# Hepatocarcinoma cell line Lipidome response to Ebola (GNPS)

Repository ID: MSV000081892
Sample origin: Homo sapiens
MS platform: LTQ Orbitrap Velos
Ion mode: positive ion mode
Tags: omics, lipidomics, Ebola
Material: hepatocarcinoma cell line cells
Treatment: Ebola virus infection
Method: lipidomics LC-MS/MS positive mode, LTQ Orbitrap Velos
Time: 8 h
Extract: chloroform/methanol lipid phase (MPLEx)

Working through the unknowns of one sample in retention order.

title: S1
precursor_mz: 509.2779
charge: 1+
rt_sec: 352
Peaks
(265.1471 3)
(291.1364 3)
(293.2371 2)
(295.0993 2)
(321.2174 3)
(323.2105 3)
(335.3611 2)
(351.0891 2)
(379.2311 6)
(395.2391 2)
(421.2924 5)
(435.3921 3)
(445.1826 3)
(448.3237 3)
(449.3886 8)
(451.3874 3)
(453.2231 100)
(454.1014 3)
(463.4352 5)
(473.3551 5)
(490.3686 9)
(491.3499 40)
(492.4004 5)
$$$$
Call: The ion is C29H43NaO4P+. Another ion of the same compound would help confirm this.

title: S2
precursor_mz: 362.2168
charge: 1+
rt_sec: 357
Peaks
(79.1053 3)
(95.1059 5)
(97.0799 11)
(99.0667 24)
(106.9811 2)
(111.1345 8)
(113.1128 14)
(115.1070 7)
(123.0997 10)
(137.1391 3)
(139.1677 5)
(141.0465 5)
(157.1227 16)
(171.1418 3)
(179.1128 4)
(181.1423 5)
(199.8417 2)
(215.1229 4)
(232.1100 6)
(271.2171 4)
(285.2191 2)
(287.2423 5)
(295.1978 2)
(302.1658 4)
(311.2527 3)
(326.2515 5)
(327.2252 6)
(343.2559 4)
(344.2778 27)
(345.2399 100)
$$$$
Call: The ion is C17H32NO7+. This scan alone may not settle the call. Some main peaks are unassigned, so the spectrum may be mixed.

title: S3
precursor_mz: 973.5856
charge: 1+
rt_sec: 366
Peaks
(263.0617 5)
(319.1218 12) C14H25O4P2+
(375.1500 53)
(431.2477 43) C22H41O4P2+
(487.2864 100) C32H39O4+
(487.9707 3)
$$$$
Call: Ion formula probably C58H87O8P2+. This scan alone may not settle the call. Estimated probability 0.82.
Ranked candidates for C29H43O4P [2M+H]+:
  CC(C)(C)c1cc2c(c(C(C)(C)C)c1)OP(=O)(O)Oc1c(cc(C(C)(C)C)cc1C(C)(C)C)C2: 0.30
  something else: 0.70

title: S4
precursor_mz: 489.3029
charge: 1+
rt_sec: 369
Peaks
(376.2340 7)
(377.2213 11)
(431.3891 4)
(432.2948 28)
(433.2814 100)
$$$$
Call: Ion formula probably C29H44O4P+. The selected precursor is its M+2 isotope peak.

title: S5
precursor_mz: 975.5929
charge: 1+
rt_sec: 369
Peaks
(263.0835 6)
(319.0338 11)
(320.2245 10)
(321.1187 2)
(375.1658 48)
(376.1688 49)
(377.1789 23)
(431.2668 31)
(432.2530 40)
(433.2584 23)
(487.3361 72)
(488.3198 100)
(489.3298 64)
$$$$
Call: Ion formula probably C58H87O8P2+. The selected precursor is its M+2 isotope peak. Estimated probability 0.69.

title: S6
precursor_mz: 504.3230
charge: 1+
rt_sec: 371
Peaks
(319.1091 6) C17H20O4P+
(375.1722 100) C21H28O4P+
(431.2347 62) C25H36O4P+ (C4H11N lost)
(487.2973 17) C29H44O4P+ (NH3 lost)
$$$$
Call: Ion formula probably C29H47NO4P+. Estimated probability 0.59.
Ranked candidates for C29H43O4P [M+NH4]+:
  CC(C)(C)c1cc2c(c(C(C)(C)C)c1)OP(=O)(O)Oc1c(cc(C(C)(C)C)cc1C(C)(C)C)C2: 0.47
  something else: 0.53

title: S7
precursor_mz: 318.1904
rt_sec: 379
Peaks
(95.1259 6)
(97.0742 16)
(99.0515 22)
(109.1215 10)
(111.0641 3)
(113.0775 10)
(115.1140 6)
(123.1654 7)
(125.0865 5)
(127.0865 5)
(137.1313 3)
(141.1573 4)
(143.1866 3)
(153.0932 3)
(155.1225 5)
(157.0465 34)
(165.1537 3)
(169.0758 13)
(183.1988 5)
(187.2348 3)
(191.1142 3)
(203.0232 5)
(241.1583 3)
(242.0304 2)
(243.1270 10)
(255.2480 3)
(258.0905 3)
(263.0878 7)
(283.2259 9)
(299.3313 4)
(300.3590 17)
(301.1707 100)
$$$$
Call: The ion is C15H28NO6+. This scan alone may not settle the call. Some main peaks are unassigned, so the spectrum may be mixed.

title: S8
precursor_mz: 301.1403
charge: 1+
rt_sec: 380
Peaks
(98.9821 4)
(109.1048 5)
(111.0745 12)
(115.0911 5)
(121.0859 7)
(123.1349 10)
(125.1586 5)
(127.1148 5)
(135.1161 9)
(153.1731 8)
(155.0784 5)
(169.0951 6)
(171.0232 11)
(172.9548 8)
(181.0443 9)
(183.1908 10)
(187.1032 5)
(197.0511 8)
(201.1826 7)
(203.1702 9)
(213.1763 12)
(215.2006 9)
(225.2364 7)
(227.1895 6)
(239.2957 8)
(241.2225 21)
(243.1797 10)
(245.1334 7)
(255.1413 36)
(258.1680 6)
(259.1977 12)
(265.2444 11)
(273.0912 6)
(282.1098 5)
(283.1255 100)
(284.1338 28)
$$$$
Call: Ion formula probably C16H22NaO4+. This scan alone may not settle the call. Some main peaks are unassigned, so the spectrum may be mixed.

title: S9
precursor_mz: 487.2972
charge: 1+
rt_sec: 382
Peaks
(319.1096 18) C17H20O4P+
(375.1724 100) C21H28O4P+
(431.2350 14) C25H36O4P+ (C4H8 lost)
(487.3010 2) C29H44O4P+ (precursor)
$$$$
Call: [M+H]+ of C29H43O4P; best candidate, uncertain: CC(C)(C)c1cc2c(c(C(C)(C)C)c1)OP(=O)(O)Oc1c(cc(C(C)(C)C)cc1C(C)(C)C)C2. Likely class: Organic phosphoric acids and derivatives. Estimated probability 0.54.
Ranked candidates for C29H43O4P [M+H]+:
  CC(C)(C)c1cc2c(c(C(C)(C)C)c1)OP(=O)(O)Oc1c(cc(C(C)(C)C)cc1C(C)(C)C)C2: 0.54
  CC(C)(C)c1ccc2c(C(C)(C)C)c1Cc1c(C(C)(C)C)ccc(c1C(C)(C)C)OP(=O)(O)O2: 0.04
  COP1(=O)Oc2c(cc(C(C)(C)C)cc2C(C)(C)C)-c2cc(C(C)(C)C)cc(C(C)(C)C)c2O1: 0.04
  CC(C)(C)c1cc2c(c(C(C)(C)C)c1)Cc1c(cc(C(C)(C)C)cc1C(C)(C)C)OP(=O)(O)O2: 0.04
  something else: 0.34

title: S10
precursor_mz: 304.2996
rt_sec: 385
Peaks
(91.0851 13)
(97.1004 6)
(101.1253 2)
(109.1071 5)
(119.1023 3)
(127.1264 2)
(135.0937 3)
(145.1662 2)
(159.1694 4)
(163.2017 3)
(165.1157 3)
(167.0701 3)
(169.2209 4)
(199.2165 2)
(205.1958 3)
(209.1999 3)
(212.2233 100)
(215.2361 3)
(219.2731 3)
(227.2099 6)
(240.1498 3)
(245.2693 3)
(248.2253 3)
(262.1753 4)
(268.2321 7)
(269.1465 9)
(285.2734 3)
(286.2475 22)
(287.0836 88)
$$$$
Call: Ion formula probably C21H38N+. This scan alone may not settle the call. Some main peaks are unassigned, so the spectrum may be mixed.

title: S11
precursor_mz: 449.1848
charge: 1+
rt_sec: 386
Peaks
(97.0047 7) CH6O3P+
(117.0100 100)
(135.0205 2)
(147.0208 48) C5H8O3P+
(149.0363 13) C5H10O3P+
(159.0209 6) C6H8O3P+
(165.0313 25) C5H10O4P+
(179.0470 13) C6H12O4P+
(197.0577 7)
(210.9923 5) C5H9O5P2+
(211.0523 4) C10H12O3P+
(213.0079 17) C5H11O5P2+
(215.0834 7) C10H16O3P+
(229.0029 3)
(243.0185 78) C6H13O6P2+
(323.1771 5) C18H28O3P+
(331.0861 4)
(353.1882 8) C19H30O4P+ (CH5O3P lost)
(361.0968 13) C15H23O6P2+ (C5H12O lost)
(371.1979 4)
(387.1488 5) C18H29O5P2+ (C2H6O2 lost)
(417.1589 16) C19H31O6P2+ (CH4O lost)
(449.1786 6)
$$$$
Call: Ion formula probably C20H35O7P2+. Estimated probability 0.58.

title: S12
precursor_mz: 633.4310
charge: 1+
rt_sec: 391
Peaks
(121.0648 21) C8H9O+
(131.0704 6) C6H11O3+
(133.0860 100) C6H13O3+
(135.0802 2)
(147.0805 10) C10H11O+
(149.0965 4) C10H13O+
(163.1119 4)
(165.0910 35) C10H13O2+
(167.1064 3)
(175.0966 2)
(177.1121 30) C8H17O4+
(191.1066 6) C12H15O2+
(193.1232 4) C12H17O2+
(209.1173 18) C12H17O3+
(211.1328 3)
(221.1394 5) C10H21O5+
(235.1330 3)
(247.2059 44) C17H27O+
(273.2215 8) C19H29O+
(289.2535 3)
(291.2320 85) C19H31O2+
(317.2467 2)
(335.2579 9) C21H35O3+
(359.2101 3)
(403.2348 2)
(447.2588 13) C22H39O9+
(573.3995 8) C31H57O9+ (CH4N2O lost)
$$$$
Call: Ion formula probably C32H61N2O10+. Estimated probability 0.57.
Ranked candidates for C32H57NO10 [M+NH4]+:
  CCCCCCCCCc1ccc(OCCOCCOCCOCCOCCOCCOCCOCCOC(N)=O)cc1 (in silico): 0.18
  something else: 0.82

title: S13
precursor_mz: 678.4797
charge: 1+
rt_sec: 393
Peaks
(97.0647 4)
(99.0438 3)
(115.0750 2)
(121.0648 19) C8H9O+
(123.0805 3)
(131.0703 8) C6H11O3+
(133.0860 100) C6H13O3+
(135.0804 4)
(147.0807 15) C10H11O+
(149.0961 8) C10H13O+
(163.1122 4) C11H15O+
(165.0912 24) C10H13O2+
(167.1077 3)
(175.0968 5) C8H15O4+
(177.1121 23) C8H17O4+
(184.0734 8)
(191.1063 5) C12H15O2+
(193.1228 4)
(209.1174 8) C12H17O3+
(211.1326 3)
(221.1381 4)
(235.1333 2)
(247.2058 55) C17H27O+
(261.2220 2)
(273.2219 8) C19H29O+
(289.2530 4) C20H33O+
(291.2320 86) C19H31O2+
(317.2470 2)
(335.2572 4)
$$$$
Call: [M+NH4]+ of C35H64O11; a weak lead is CCCCCCCCCc1ccc(OCCOCCOCCOCCOCCOCCOCCOCCOCCOCCO)cc1 or something close to it. Likely class: Phenol ethers. Estimated probability 0.53.
Ranked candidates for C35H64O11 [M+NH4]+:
  CCCCCCCCCc1ccc(OCCOCCOCCOCCOCCOCCOCCOCCOCCOCCO)cc1: 0.34
  CC(C)CC(C)CC(C)c1ccc(OCCOCCOCCOCCOCCOCCOCCOCCOCCOCCO)cc1: 0.06
  CCC(C)CCC(CC)c1ccc(OCCOCCOCCOCCOCCOCCOCCOCCOCCOCCO)cc1: 0.06
  CCCCCCC(C)(C)c1ccc(OCCOCCOCCOCCOCCOCCOCCOCCOCCOCCO)cc1: 0.04
  CC(C)CCCCCCc1ccc(OCCOCCOCCOCCOCCOCCOCCOCCOCCOCCO)cc1: 0.03
  something else: 0.47

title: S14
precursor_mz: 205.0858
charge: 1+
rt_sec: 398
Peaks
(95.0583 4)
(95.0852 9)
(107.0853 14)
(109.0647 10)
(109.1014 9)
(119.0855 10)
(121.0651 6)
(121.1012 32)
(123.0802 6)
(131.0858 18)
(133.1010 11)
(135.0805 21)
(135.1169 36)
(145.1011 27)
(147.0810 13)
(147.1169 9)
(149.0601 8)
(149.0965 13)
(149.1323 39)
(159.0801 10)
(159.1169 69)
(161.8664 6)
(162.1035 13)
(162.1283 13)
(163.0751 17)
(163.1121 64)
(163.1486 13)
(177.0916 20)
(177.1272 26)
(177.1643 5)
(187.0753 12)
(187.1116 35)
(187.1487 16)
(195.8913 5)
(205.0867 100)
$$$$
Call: Ion formula probably C12H13O3+. This scan alone may not settle the call.

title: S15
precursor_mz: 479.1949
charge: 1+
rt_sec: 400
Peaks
(117.0101 57)
(127.0157 49) C2H8O4P+
(147.0209 41) C5H8O3P+
(159.0210 5) C6H8O3P+
(165.0314 8) C5H10O4P+
(179.0471 29) C6H12O4P+
(188.9718 3)
(195.0421 10) C6H12O5P+
(206.9822 6) C2H9O7P2+
(209.0577 25) C7H14O5P+
(211.0523 8) C10H12O3P+
(215.0837 3)
(227.0685 13)
(243.0187 28) C6H13O6P2+
(267.1154 3)
(273.0294 100) C7H15O7P2+
(323.1775 11) C18H28O3P+
(353.1885 19) C19H30O4P+
(479.1933 17) C21H37O8P2+ (precursor)
$$$$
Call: Ion C21H37O8P2+, likely [M+H]+ of C21H36O8P2; structure open. Estimated probability 0.81.
Ranked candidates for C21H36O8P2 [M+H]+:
  COP(=O)(OC)OCC1(CO)COP(Oc2ccc(C(C)(C)C)cc2C(C)(C)C)OC1 (in silico): 0.13
  something else: 0.87
